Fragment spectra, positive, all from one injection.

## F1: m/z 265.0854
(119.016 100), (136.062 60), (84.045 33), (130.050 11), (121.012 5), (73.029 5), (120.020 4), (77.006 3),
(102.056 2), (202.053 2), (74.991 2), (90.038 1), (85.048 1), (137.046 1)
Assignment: Likely Glutamyl-S-methylcysteine, CSCC(NC(=O)CCC(N)C(=O)O)C(=O)O (C9H16N2O5S, [M+H]+). Eluted at 0.4 min.
Structure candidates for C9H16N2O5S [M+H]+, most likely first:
  Glutamyl-S-methylcysteine, CSCC(NC(=O)CCC(N)C(=O)O)C(=O)O 0.71
  other 0.29
Assigned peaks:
  84.045 = C4H6NO+
  119.016 = C4H7O2S+
  130.050 = C5H8NO3+

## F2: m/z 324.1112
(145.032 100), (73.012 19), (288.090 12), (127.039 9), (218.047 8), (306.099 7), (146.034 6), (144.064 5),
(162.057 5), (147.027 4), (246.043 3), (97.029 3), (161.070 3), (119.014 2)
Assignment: Tentative composition C12H22NO7S+. This ion alone may not settle the call. Eluted at 0.4 min.
Assigned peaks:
  127.039 = C6H7O3+
  145.032 = C6H9O2S+
  288.090 = C12H18NO5S+

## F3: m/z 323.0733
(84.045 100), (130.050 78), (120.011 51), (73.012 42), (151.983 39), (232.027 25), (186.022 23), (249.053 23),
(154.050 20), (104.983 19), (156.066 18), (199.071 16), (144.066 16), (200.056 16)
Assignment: Tentatively gamma-glutamyl-S-allylmercaptocysteine, C=CCSSCC(NC(=O)CCC(N)C(=O)O)C(=O)O (C11H18N2O5S2, [M+H]+). Eluted at 2.7 min.
Structure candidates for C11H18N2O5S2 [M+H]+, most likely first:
  gamma-glutamyl-S-allylmercaptocysteine, C=CCSSCC(NC(=O)CCC(N)C(=O)O)C(=O)O 0.68
  other 0.32
Assigned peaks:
  84.045 = C4H6NO+
  104.983 = C3H5S2+
  120.011 = C3H6NO2S+
  130.050 = C5H8NO3+
  144.066 = C6H10NO3+
  151.983 = C3H6NO2S2+
  154.050 = C7H8NO3+
  156.066 = C7H10NO3+
  186.022 = C7H8NO3S+
  199.071 = C8H11N2O4+
  232.027 = C8H10NO5S+
  249.053 = C8H13N2O5S+

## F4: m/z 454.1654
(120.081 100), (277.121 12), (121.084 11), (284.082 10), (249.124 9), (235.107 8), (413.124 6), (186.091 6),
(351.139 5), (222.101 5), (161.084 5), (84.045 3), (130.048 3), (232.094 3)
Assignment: Ion C20H28N3O7S+, likely [M+H]+ of C20H27N3O7S; structure open. Eluted at 3.0 min.
Structure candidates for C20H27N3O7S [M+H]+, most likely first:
  C=CC[S+]([O-])CC(NC(=O)C(Cc1ccccc1)NC(=O)CCC(N)C(=O)O)C(=O)O (in silico) 0.16
  other 0.84
Assigned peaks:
  120.081 = C8H10N+
  186.091 = C12H12NO+
  235.107 = C12H15N2O3+
  249.124 = C13H17N2O3+

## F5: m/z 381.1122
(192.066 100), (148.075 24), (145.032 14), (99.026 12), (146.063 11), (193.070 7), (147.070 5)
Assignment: Ranked ion formulas (unconfirmed): C17H21N2O6S+ (93% of fragment height). The first would be C17H20N2O6S as [M+H]+. Under C17H21N2O6S+: assigned ions: 192.066 C10H10NO3+, 148.075 C9H10NO+, 146.063 C6H12NOS+, 145.032 C6H9O2S+, 99.026 C5H7S+. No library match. Eluted at 3.8 min.

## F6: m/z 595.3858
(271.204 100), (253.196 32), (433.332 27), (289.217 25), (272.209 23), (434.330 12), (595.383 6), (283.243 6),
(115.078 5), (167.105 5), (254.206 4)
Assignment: Ion C33H55O9+, likely [M+H]+ of C33H54O9; structure open. Eluted at 4.4 min.

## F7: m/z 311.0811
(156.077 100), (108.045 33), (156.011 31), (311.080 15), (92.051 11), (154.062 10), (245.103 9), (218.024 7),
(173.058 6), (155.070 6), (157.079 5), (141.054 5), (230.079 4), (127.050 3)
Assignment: Likely Sulfadimethoxine, COc1cc(NS(=O)(=O)c2ccc(N)cc2)nc(OC)n1 (C12H14N4O4S, [M+H]+). Likely class: Benzene and substituted derivatives. Eluted at 4.4 min.
Structure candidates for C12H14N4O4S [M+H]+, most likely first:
  Sulfadimethoxine, COc1cc(NS(=O)(=O)c2ccc(N)cc2)nc(OC)n1 0.79
  sulphamoprine, COc1cc(OC)nc(NS(=O)(=O)c2ccc(N)cc2)n1 0.09
  Sulfadoxine, COc1ncnc(NS(=O)(=O)c2ccc(N)cc2)c1OC 0.05
  other 0.07
Assigned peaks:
  108.045 = C6H6NO+
  141.054 = C7H9O3+
  154.062 = C6H8N3O2+
  155.070 = C8H11O3+
  156.011 = C6H6NO2S+
  156.077 = C6H10N3O2+
  218.024 = C6H8N3O4S+
  245.103 = C12H13N4O2+
  311.080 = precursor

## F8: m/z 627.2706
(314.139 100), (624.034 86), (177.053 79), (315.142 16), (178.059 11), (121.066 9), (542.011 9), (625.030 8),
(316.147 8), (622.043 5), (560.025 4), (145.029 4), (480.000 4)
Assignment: Composition C36H39N2O8+; not identified further. This scan alone may not settle the call. Eluted at 4.5 min.

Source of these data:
Source given for the study: food metagenome
Acquired on: maXis
Method: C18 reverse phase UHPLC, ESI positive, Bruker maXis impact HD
Material: Garlic_dried
Setting: solid material, frozen
Extract: ethanol-water (19:1)
Food category: food_source_plant
Study: GFOP - Food - Beverage - Data set 1
Keywords: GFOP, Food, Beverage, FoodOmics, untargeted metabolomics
